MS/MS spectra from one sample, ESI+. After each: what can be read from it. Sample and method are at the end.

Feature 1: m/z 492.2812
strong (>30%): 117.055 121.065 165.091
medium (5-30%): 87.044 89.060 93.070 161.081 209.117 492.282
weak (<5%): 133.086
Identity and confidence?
By mass alone: 165.091 C10H13O2+, 161.081 C7H13O4+, 121.065 C8H9O+, 117.055 C5H9O3+, 93.070 C7H9+, 89.060 C4H9O2+, 87.044 C4H7O2+. Eluted at 8.0 min.

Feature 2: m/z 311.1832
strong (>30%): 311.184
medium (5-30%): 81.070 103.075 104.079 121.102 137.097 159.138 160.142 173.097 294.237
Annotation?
By mass alone: 159.138 C9H19O2+, 121.102 C9H13+, 103.075 C5H11O2+, 81.070 C6H9+. Eluted at 8.0 min.

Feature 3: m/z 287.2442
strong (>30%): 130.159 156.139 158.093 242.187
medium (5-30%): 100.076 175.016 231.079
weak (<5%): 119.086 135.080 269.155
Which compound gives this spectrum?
By mass alone: 158.093 C6H12N3O2+, 156.139 C9H18NO+, 130.159 C8H20N+, 100.076 C5H10NO+. Eluted at 7.7 min.

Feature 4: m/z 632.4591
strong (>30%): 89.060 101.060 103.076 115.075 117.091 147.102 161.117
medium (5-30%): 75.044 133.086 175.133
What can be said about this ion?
By mass alone: 161.117 C8H17O3+, 147.102 C7H15O3+, 133.086 C6H13O3+, 117.091 C6H13O2+, 115.075 C6H11O2+, 103.076 C5H11O2+, 101.060 C5H9O2+, 89.060 C4H9O2+, 75.044 C3H7O2+. Eluted at 7.7 min.

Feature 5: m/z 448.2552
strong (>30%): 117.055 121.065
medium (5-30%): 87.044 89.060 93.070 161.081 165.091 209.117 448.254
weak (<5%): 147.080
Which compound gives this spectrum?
By mass alone: 165.091 C10H13O2+, 161.081 C7H13O4+, 121.065 C8H9O+, 117.055 C5H9O3+, 93.070 C7H9+, 89.060 C4H9O2+, 87.044 C4H7O2+. Eluted at 7.9 min.

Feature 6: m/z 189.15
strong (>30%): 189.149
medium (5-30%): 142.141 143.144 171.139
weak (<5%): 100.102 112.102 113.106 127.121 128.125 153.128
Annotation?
By mass alone: 171.139 C10H19O2+. Eluted at 7.8 min.

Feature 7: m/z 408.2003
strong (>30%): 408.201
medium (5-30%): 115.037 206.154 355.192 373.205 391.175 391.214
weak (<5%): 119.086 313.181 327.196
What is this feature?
By mass alone: 119.086 C9H11+. Eluted at 8.0 min.

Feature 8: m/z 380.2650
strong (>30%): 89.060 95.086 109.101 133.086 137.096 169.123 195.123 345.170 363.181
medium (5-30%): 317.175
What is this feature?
By mass alone: 169.123 C10H17O2+, 137.096 C9H13O+, 133.086 C6H13O3+, 109.101 C8H13+, 95.086 C7H11+, 89.060 C4H9O2+. Eluted at 8.0 min.

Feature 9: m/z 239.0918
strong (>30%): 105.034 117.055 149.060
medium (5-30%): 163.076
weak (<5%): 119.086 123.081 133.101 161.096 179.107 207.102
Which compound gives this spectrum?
By mass alone: 117.055 C5H9O3+. Eluted at 7.7 min.

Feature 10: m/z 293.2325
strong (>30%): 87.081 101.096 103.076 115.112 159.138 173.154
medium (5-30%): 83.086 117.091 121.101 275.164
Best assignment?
By mass alone: 173.154 C10H21O2+, 159.138 C9H19O2+, 117.091 C6H13O2+, 115.112 C7H15O+, 103.076 C5H11O2+, 101.096 C6H13O+, 87.081 C5H11O+, 83.086 C6H11+. Eluted at 8.0 min.

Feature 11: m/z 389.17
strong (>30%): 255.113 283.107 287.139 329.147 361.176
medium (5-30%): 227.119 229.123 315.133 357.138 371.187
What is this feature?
No confident match or formula. Eluted at 7.7 min.

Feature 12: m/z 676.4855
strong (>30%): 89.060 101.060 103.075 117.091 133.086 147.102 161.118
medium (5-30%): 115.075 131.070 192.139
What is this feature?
By mass alone: 161.118 C8H17O3+, 147.102 C7H15O3+, 133.086 C6H13O3+, 131.070 C6H11O3+, 117.091 C6H13O2+, 115.075 C6H11O2+, 103.075 C5H11O2+, 101.060 C5H9O2+, 89.060 C4H9O2+. Eluted at 7.8 min.

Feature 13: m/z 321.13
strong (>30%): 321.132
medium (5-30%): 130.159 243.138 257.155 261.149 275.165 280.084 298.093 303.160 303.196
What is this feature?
No confident match or formula. Eluted at 7.8 min.

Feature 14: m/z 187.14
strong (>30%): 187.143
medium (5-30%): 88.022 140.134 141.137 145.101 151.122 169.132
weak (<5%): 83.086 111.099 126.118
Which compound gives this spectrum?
Unknown. Eluted at 7.9 min.

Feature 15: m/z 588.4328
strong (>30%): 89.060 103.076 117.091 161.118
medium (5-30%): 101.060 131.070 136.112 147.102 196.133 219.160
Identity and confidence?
By mass alone: 161.118 C8H17O3+, 147.102 C7H15O3+, 136.112 C9H14N+, 131.070 C6H11O3+, 117.091 C6H13O2+, 103.076 C5H11O2+, 101.060 C5H9O2+, 89.060 C4H9O2+. Eluted at 7.7 min.

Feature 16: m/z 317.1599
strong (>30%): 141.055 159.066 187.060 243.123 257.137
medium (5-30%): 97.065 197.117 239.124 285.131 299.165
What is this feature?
By mass alone: 159.066 C7H11O4+, 141.055 C7H9O3+, 97.065 C6H9O+. Eluted at 7.7 min.

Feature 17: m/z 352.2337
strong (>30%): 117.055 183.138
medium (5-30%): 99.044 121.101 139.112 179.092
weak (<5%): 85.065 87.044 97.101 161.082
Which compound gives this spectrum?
By mass alone: 139.112 C9H15O+, 121.101 C9H13+, 117.055 C5H9O3+, 99.044 C5H7O2+. Eluted at 8.0 min.

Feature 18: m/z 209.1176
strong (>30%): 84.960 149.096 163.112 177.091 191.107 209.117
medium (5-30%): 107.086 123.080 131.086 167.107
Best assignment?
By mass alone: 167.107 C10H15O2+, 163.112 C11H15O+, 149.096 C10H13O+, 131.086 C10H11+, 123.080 C8H11O+, 107.086 C8H11+. Eluted at 7.9 min.

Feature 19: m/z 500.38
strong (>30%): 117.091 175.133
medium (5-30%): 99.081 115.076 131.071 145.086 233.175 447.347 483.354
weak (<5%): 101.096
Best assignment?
By mass alone: 145.086 C7H13O3+, 131.071 C6H11O3+, 117.091 C6H13O2+, 115.076 C6H11O2+, 99.081 C6H11O+. Eluted at 7.7 min.

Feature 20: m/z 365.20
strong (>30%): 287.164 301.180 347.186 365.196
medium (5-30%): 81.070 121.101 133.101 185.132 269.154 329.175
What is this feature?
Probably not a sample metabolite as such: calcium adduct ion, CaC16H36NO3Cl+. Eluted at 7.7 min.

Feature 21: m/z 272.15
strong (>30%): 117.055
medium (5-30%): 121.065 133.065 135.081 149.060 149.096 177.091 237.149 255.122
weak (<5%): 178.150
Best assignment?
By mass alone: 149.096 C10H13O+, 135.081 C9H11O+, 121.065 C8H9O+, 117.055 C5H9O3+. Eluted at 7.7 min.

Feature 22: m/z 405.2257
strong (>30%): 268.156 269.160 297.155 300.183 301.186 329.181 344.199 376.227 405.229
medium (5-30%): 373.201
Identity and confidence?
No confident match or formula. Eluted at 7.7 min.

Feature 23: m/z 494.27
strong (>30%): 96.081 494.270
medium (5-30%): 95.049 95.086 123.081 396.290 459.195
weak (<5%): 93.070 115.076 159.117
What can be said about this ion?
By mass alone: 123.081 C8H11O+, 96.081 C6H10N+, 95.086 C7H11+, 95.049 C6H7O+. Eluted at 7.7 min.

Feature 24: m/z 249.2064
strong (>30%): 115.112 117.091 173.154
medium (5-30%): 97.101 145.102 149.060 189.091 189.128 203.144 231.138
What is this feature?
By mass alone: 173.154 C10H21O2+, 117.091 C6H13O2+, 115.112 C7H15O+. Eluted at 8.1 min.

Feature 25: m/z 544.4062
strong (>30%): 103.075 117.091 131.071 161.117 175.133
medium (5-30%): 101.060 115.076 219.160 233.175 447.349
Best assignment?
By mass alone: 161.117 C8H17O3+, 131.071 C6H11O3+, 117.091 C6H13O2+, 115.076 C6H11O2+, 103.075 C5H11O2+, 101.060 C5H9O2+. Eluted at 7.8 min.

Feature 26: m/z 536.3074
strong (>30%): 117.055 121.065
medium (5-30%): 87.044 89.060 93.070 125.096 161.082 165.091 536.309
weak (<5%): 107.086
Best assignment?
By mass alone: 161.082 C7H13O4+, 125.096 C8H13O+, 121.065 C8H9O+, 117.055 C5H9O3+, 93.070 C7H9+, 89.060 C4H9O2+, 87.044 C4H7O2+. Eluted at 8.0 min.

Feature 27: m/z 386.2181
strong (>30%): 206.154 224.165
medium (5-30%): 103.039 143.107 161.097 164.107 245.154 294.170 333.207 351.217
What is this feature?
By mass alone: 164.107 C10H14NO+, 143.107 C8H15O2+, 103.039 C4H7O3+. Eluted at 8.0 min.

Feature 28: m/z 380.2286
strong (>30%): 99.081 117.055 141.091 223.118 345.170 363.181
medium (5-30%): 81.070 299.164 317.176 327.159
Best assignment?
By mass alone: 141.091 C8H13O2+, 117.055 C5H9O3+, 99.081 C6H11O+, 81.070 C6H9+. Eluted at 7.7 min.

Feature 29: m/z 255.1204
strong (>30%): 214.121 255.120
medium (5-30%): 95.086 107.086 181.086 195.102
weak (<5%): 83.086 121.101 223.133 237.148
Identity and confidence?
By mass alone: 95.086 C7H11+, 83.086 C6H11+. Eluted at 7.9 min.

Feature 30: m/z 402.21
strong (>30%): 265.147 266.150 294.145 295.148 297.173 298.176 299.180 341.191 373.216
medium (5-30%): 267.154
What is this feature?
No confident match or formula. Eluted at 7.7 min.

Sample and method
Source given for the study: environmental samples
Instrument: Q Exactive
Preparation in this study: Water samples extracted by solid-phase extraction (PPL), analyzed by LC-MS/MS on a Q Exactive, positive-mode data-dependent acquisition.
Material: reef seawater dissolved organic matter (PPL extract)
Extract: solid-phase extraction (PPL)
Setting: coral reef, Moorea
Dataset: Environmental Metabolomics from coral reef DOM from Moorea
